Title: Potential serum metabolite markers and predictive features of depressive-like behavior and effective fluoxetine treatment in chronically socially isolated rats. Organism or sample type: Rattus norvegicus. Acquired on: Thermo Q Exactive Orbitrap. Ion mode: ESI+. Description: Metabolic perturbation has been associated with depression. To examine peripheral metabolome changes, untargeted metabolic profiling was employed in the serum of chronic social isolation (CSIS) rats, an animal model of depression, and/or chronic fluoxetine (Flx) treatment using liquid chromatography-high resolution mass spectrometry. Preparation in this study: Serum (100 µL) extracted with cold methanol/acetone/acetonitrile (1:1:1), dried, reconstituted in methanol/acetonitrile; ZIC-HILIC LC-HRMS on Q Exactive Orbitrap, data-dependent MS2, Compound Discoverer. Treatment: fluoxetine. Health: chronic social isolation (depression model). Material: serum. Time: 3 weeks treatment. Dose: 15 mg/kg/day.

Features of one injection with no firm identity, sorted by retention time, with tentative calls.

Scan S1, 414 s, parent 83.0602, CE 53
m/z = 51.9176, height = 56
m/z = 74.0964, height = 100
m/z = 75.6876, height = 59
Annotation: Composition C4H7N2+; not identified further. A better scan would help confirm this. Some main peaks are unassigned, so the spectrum may be mixed.

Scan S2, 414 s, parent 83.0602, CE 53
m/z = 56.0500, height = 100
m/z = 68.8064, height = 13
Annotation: C4H7N2+; most likely C4H6N2 as [M+H]+. No structure assigned. A better scan would help confirm this. (p = 0.90).
Candidates for C4H6N2 [M+H]+, with the chance of each: Fomepizole, Cc1cn[nH]c1 (0.34); 4-methylimidazole, Cc1cnc[nH]1 (0.06); something else (0.60)
Peaks: m/z 56.0500 C3H6N+ (HCN lost)

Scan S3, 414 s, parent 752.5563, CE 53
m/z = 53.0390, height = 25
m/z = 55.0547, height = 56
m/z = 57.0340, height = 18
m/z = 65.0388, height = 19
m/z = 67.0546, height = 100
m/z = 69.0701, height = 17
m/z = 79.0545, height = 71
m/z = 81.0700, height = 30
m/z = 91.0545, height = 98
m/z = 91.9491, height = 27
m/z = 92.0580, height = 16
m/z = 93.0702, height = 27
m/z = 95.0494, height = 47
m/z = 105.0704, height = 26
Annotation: Composition C43H79NO7P+; not identified further. A better scan would help confirm this. (p = 0.95).
Peaks: m/z 53.0390 C4H5+; m/z 55.0547 C4H7+; m/z 57.0340 C3H5O+; m/z 65.0388 C5H5+; m/z 67.0546 C5H7+; m/z 69.0701 C5H9+; m/z 79.0545 C6H7+; m/z 81.0700 C6H9+; m/z 91.0545 C7H7+; m/z 93.0702 C7H9+; m/z 95.0494 C6H7O+; m/z 105.0704 C8H9+

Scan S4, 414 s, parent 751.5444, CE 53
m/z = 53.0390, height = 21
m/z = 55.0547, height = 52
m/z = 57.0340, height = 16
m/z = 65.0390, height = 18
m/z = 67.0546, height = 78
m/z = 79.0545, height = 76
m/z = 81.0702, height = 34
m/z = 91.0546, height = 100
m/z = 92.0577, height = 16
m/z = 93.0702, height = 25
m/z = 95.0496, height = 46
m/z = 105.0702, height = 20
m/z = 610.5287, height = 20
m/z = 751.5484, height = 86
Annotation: Tentative formulas, best first: C42H75N2O9+ (score 0.20, explains 82%). Mass differences fit C2H8NO4P to 610.5287.

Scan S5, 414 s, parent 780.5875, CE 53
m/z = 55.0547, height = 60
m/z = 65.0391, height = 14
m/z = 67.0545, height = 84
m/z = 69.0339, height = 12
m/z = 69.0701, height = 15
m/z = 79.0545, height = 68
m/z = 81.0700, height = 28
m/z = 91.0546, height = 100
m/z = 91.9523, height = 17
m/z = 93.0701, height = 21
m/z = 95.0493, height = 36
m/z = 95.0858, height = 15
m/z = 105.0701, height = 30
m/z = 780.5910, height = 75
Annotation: Ion formula probably C45H83NO7P+. (p = 0.59).
Peaks: m/z 55.0547 C4H7+; m/z 65.0391 C5H5+; m/z 67.0545 C5H7+; m/z 69.0339 C4H5O+; m/z 69.0701 C5H9+; m/z 79.0545 C6H7+; m/z 81.0700 C6H9+; m/z 91.0546 C7H7+; m/z 93.0701 C7H9+; m/z 95.0493 C6H7O+; m/z 95.0858 C7H11+; m/z 105.0701 C8H9+; m/z 780.5910 C45H83NO7P+ precursor

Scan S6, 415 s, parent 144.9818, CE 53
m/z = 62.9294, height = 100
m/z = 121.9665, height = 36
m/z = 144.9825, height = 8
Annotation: Reads as inorganic or metal-containing ion. (p = 0.80)

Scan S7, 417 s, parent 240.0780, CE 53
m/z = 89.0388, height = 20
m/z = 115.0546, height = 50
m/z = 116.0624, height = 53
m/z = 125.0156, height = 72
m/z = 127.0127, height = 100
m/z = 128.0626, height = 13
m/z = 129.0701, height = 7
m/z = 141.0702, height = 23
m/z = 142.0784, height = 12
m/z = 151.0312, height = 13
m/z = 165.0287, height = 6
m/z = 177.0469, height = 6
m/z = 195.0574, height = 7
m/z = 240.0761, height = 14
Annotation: Composition C12H15ClNO2+; not identified further. Likely class: Benzene and substituted derivatives. (p = 1.00).
Peaks: m/z 89.0388 C7H5+; m/z 115.0546 C9H7+; m/z 116.0624 C9H8+•; m/z 125.0156 C7H6Cl+; m/z 128.0626 C10H8+•; m/z 129.0701 C10H9+; m/z 141.0702 C11H9+ (CH6ClNO2 lost); m/z 142.0784 C11H10+•; m/z 151.0312 C9H8Cl+ (C3H7NO2 lost); m/z 177.0469 C11H10Cl+ (CH5NO2 lost); m/z 195.0574 C11H12ClO+ (CH3NO lost)

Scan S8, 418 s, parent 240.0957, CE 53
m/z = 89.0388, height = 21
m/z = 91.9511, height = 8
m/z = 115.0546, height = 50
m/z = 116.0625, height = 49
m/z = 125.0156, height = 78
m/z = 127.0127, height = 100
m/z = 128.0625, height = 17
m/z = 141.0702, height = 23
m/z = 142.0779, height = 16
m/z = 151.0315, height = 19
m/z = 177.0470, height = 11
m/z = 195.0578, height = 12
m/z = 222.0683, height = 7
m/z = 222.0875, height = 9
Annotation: Composition C13H17ClNO+; not identified further. What was isolated is the M+2 isotope of that ion. (p = 0.97) The spectrum may be mixed.
